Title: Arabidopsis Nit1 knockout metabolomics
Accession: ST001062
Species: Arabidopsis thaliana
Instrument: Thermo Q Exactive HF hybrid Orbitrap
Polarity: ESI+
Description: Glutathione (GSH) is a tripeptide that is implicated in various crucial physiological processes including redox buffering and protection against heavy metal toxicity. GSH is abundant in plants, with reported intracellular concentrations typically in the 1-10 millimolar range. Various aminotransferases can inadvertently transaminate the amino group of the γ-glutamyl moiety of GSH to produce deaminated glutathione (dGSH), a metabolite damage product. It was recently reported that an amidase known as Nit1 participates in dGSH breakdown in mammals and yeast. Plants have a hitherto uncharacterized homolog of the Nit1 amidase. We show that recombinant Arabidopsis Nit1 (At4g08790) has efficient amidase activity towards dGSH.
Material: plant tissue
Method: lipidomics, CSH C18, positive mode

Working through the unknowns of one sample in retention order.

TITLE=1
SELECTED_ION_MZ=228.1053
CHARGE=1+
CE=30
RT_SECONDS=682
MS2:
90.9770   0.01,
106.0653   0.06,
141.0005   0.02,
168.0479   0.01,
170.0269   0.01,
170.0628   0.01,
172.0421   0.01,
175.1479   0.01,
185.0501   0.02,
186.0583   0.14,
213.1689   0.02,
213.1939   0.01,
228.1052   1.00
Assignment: Precursor loses C3H6 to 186.0583. Formula candidates: C11H18NO2S+ 0.55. If right, neutral C11H17NO2S, [M+H]+. Assuming C11H18NO2S+: assigned ions: 186.0583 C8H12NO2S+, 172.0421 C7H10NO2S+, 170.0628 C8H12NOS+, 168.0479 C8H10NOS+, 141.0005 C6H5O2S+, 106.0653 C7H8N+. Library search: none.

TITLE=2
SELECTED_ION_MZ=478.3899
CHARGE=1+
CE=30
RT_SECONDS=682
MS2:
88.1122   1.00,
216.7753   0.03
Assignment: Best ion formula, uncertain: C29H52NO4+. Estimated probability 0.89.
Peaks:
- m/z 88.1122 C5H14N+

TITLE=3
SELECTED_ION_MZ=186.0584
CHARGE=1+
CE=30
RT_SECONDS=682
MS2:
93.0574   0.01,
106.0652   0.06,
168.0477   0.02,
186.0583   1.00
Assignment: Best ion formula, uncertain: C8H12NO2S+. The call may need more than this one scan. Estimated probability 0.82.
Peaks:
- m/z 186.0583 precursor
- m/z 168.0477 C8H10NOS+ loss of H2O
- m/z 106.0652 C7H8N+ loss of CH4O2S
- m/z 93.0574 C6H7N+•

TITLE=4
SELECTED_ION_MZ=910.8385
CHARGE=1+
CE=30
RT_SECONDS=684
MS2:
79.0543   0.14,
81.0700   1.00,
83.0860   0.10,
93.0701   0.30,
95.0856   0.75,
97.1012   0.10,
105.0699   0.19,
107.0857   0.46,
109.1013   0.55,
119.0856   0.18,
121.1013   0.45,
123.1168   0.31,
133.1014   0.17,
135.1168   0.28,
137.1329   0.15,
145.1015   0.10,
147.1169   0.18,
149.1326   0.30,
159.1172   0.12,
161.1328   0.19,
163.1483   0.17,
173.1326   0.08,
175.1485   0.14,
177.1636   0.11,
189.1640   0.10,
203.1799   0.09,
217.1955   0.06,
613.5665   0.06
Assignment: By mass alone: 173.1326 C13H17+, 163.1483 C12H19+, 161.1328 C12H17+, 159.1172 C12H15+, 149.1326 C11H17+, 147.1169 C11H15+, 145.1015 C11H13+, 137.1329 C10H17+, 135.1168 C10H15+, 133.1014 C10H13+, 123.1168 C9H15+, 121.1013 C9H13+, 119.0856 C9H11+, 109.1013 C8H13+, 107.0857 C8H11+, 105.0699 C8H9+, 97.1012 C7H13+, 95.0856 C7H11+, 93.0701 C7H9+, 83.0860 C6H11+, 81.0700 C6H9+, 79.0543 C6H7+. No confident formula. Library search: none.

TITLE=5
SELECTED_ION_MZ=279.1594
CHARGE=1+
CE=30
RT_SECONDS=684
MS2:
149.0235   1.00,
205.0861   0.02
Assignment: [M+H]+ of C16H22O4; a weak lead is Dibutyl phthalate, CCCCOC(=O)c1ccccc1C(=O)OCCCC or something close to it. Likely class: Benzene and substituted derivatives. Estimated probability 0.57.
Ranked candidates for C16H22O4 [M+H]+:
- Dibutyl phthalate, CCCCOC(=O)c1ccccc1C(=O)OCCCC, p=0.44
- Diisobutyl phthalate, CC(C)COC(=O)c1ccccc1C(=O)OCC(C)C, p=0.05
- Octyl hydrogen phthalate, CCCCCCCCOC(=O)c1ccccc1C(=O)O, p=0.04
- other, p=0.47
Peaks:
- m/z 149.0235 C8H5O3+

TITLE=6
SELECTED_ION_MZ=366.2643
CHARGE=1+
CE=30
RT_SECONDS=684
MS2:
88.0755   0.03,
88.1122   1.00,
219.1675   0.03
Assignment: Best ion formula, uncertain: C21H36NO4+. Estimated probability 0.77.
Peaks:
- m/z 88.1122 C5H14N+

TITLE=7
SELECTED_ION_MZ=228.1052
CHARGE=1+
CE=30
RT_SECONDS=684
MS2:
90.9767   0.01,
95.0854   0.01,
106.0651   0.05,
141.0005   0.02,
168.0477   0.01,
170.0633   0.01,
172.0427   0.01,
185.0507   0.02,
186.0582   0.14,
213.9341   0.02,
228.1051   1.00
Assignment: Precursor loses C3H6 to 186.0582. Formula candidates: C11H18NO2S+ 0.65. If right, neutral C11H17NO2S, [M+H]+. Assuming C11H18NO2S+: peaks explained: 186.0582 C8H12NO2S+, 172.0427 C7H10NO2S+, 170.0633 C8H12NOS+, 168.0477 C8H10NOS+, 141.0005 C6H5O2S+, 106.0651 C7H8N+, 95.0854 C7H11+. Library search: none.

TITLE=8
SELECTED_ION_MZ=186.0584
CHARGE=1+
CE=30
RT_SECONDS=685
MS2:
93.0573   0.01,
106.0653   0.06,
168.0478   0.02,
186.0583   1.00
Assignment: Best ion formula, uncertain: C8H12NO2S+. The call may need more than this one scan. Estimated probability 0.82.
Peaks:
- m/z 186.0583 precursor
- m/z 168.0478 C8H10NOS+ loss of H2O
- m/z 106.0653 C7H8N+ loss of CH4O2S
- m/z 93.0573 C6H7N+•

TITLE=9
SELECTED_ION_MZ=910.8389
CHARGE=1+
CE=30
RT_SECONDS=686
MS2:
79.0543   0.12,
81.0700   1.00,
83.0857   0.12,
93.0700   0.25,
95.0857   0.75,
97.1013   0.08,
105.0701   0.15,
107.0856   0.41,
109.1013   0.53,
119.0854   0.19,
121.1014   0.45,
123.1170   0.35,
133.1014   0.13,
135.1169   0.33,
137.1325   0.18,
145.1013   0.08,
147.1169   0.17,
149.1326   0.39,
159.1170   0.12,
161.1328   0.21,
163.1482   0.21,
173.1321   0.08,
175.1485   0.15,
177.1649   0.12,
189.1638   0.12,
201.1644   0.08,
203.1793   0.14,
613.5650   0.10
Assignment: By mass alone: 163.1482 C12H19+, 161.1328 C12H17+, 159.1170 C12H15+, 149.1326 C11H17+, 147.1169 C11H15+, 145.1013 C11H13+, 137.1325 C10H17+, 135.1169 C10H15+, 133.1014 C10H13+, 123.1170 C9H15+, 121.1014 C9H13+, 119.0854 C9H11+, 109.1013 C8H13+, 107.0856 C8H11+, 105.0701 C8H9+, 97.1013 C7H13+, 95.0857 C7H11+, 93.0700 C7H9+, 83.0857 C6H11+, 81.0700 C6H9+, 79.0543 C6H7+. No confident formula. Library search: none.

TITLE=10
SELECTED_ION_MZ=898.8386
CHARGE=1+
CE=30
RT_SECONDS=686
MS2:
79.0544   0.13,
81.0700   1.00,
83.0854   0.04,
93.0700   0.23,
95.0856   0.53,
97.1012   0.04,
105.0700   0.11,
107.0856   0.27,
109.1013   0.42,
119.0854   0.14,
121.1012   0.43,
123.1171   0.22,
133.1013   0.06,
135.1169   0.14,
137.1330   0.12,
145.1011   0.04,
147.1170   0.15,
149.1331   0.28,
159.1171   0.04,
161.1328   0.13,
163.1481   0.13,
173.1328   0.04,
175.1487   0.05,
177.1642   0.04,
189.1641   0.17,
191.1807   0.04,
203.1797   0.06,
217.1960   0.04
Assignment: Best ion formula, uncertain: C62H108NO2+. Estimated probability 0.50.
Peaks:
- m/z 203.1797 C15H23+
- m/z 189.1641 C14H21+
- m/z 175.1487 C13H19+
- m/z 163.1481 C12H19+
- m/z 161.1328 C12H17+
- m/z 159.1171 C12H15+
- m/z 149.1331 C11H17+
- m/z 147.1170 C11H15+
- m/z 137.1330 C10H17+
- m/z 135.1169 C10H15+
- m/z 133.1013 C10H13+
- m/z 123.1171 C9H15+
- m/z 121.1012 C9H13+
- m/z 119.0854 C9H11+
- m/z 109.1013 C8H13+
- m/z 107.0856 C8H11+
- m/z 105.0700 C8H9+
- m/z 95.0856 C7H11+
- m/z 93.0700 C7H9+
- m/z 83.0854 C6H11+
- m/z 81.0700 C6H9+
- m/z 79.0544 C6H7+

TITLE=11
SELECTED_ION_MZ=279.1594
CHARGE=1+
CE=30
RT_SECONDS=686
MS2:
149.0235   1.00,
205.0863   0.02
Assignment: [M+H]+ of C16H22O4; a weak lead is Dibutyl phthalate, CCCCOC(=O)c1ccccc1C(=O)OCCCC or something close to it. Likely class: Benzene and substituted derivatives. Estimated probability 0.57.
Ranked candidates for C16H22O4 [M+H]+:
- Dibutyl phthalate, CCCCOC(=O)c1ccccc1C(=O)OCCCC, p=0.44
- Diisobutyl phthalate, CC(C)COC(=O)c1ccccc1C(=O)OCC(C)C, p=0.05
- Octyl hydrogen phthalate, CCCCCCCCOC(=O)c1ccccc1C(=O)O, p=0.05
- other, p=0.46
Peaks:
- m/z 149.0235 C8H5O3+

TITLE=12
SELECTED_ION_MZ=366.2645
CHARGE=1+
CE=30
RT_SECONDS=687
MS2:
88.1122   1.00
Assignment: Best ion formula, uncertain: C21H36NO4+. Estimated probability 0.74.
Peaks:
- m/z 88.1122 C5H14N+

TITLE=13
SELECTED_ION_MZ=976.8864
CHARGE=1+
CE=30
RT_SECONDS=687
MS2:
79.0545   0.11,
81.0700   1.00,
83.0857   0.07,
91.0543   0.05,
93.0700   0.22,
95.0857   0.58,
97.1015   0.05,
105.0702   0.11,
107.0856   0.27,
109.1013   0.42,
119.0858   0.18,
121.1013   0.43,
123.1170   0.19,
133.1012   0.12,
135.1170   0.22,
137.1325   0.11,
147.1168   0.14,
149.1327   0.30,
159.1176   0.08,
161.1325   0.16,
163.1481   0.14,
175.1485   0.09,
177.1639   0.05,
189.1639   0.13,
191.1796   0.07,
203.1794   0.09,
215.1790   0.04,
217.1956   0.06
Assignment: By mass alone: 163.1481 C12H19+, 161.1325 C12H17+, 149.1327 C11H17+, 147.1168 C11H15+, 137.1325 C10H17+, 135.1170 C10H15+, 133.1012 C10H13+, 123.1170 C9H15+, 121.1013 C9H13+, 119.0858 C9H11+, 109.1013 C8H13+, 107.0856 C8H11+, 105.0702 C8H9+, 97.1015 C7H13+, 95.0857 C7H11+, 93.0700 C7H9+, 91.0543 C7H7+, 83.0857 C6H11+, 81.0700 C6H9+, 79.0545 C6H7+. No confident formula. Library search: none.

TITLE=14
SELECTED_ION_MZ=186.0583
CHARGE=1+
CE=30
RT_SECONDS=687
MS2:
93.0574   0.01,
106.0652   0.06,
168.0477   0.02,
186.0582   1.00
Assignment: Best ion formula, uncertain: C8H12NO2S+. The call may need more than this one scan. Estimated probability 0.77.
Peaks:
- m/z 186.0582 precursor
- m/z 168.0477 C8H10NOS+ loss of H2O
- m/z 106.0652 C7H8N+ loss of CH4O2S
- m/z 93.0574 C6H7N+•

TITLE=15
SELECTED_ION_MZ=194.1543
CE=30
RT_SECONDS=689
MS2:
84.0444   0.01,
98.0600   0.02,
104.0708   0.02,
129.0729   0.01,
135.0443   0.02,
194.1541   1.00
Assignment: Best ion formula, uncertain: C12H20NO+. The call may need more than this one scan.

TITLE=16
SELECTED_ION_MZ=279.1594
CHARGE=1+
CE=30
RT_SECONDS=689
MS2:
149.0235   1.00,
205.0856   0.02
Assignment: [M+H]+ of C16H22O4; a weak lead is Dibutyl phthalate, CCCCOC(=O)c1ccccc1C(=O)OCCCC or something close to it. Likely class: Benzene and substituted derivatives. Estimated probability 0.57.
Ranked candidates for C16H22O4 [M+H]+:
- Dibutyl phthalate, CCCCOC(=O)c1ccccc1C(=O)OCCCC, p=0.44
- Diisobutyl phthalate, CC(C)COC(=O)c1ccccc1C(=O)OCC(C)C, p=0.06
- Octyl hydrogen phthalate, CCCCCCCCOC(=O)c1ccccc1C(=O)O, p=0.05
- other, p=0.45
Peaks:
- m/z 149.0235 C8H5O3+

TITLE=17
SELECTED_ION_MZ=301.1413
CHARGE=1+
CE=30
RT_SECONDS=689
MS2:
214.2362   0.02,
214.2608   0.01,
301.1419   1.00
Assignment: Composition C16H22NaO4+; not identified further. Another ion of the same compound would help confirm this.

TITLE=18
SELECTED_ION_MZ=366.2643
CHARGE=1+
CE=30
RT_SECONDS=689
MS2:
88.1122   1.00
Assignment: Best ion formula, uncertain: C21H36NO4+. Estimated probability 0.74.
Peaks:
- m/z 88.1122 C5H14N+

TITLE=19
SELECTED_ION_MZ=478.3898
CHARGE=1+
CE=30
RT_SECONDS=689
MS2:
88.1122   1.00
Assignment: Composition C29H52NO4+; not identified further. A better scan would help confirm this. Estimated probability 0.97.
Peaks:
- m/z 88.1122 C5H14N+
